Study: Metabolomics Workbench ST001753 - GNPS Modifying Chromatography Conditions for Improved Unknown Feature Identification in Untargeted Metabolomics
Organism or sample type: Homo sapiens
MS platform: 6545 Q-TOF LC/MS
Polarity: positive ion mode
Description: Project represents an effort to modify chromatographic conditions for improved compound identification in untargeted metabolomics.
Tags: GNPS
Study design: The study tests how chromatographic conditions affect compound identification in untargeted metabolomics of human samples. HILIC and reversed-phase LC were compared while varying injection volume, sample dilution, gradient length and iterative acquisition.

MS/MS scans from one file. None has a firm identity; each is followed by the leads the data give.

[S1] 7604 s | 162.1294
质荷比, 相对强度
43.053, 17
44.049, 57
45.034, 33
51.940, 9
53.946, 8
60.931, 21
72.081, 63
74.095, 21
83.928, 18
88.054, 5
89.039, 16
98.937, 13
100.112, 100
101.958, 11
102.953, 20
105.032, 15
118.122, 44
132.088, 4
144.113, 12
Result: Low-mass fragments fit 100.112 C6H14N+, 44.049 C2H6N+, 43.053 C3H7+. No confident formula. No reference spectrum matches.

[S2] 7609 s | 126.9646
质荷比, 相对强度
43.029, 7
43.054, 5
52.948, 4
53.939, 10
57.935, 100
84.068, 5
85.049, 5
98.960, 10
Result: Reads as inorganic or metal-containing ion.

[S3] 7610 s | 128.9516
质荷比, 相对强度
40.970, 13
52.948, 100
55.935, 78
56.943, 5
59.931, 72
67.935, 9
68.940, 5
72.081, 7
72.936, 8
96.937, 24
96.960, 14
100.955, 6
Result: Reads as inorganic or metal-containing ion.

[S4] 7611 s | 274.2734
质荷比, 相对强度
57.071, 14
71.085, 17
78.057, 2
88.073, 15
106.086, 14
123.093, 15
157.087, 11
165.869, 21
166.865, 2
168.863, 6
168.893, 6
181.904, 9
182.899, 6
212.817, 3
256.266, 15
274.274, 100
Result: Composition C16H36NO2+; not identified further.

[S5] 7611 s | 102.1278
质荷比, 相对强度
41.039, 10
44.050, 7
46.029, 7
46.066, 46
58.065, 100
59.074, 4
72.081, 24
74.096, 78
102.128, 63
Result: Likely Triethylamine, CCN(CC)CC (C6H15N, [M+H]+). Class: Organonitrogen compounds.
Structure candidates for C6H15N [M+H]+, most likely first: Triethylamine, CCN(CC)CC, p=80%; none of these, p=20%
Annotated peaks: 102.128: C6H16N+ precursor; 74.096: C4H12N+ loss of C2H4; 72.081: C4H10N+ loss of C2H6; 58.065: C3H8N+ loss of C3H8; 46.066: C2H8N+ loss of C4H8; 44.050: C2H6N+ loss of C4H10; 41.039: C3H5+ loss of C3H11N

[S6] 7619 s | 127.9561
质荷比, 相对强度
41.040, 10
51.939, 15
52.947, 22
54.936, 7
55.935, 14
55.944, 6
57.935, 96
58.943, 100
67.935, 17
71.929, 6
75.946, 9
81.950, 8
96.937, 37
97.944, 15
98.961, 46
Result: Reads as inorganic or metal-containing ion.

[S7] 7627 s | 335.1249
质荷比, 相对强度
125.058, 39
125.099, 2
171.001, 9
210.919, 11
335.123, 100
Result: Ion formula probably C19H20NaO4+.

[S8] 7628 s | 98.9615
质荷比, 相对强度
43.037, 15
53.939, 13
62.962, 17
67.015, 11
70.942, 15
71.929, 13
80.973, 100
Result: Reads as inorganic or metal-containing ion.
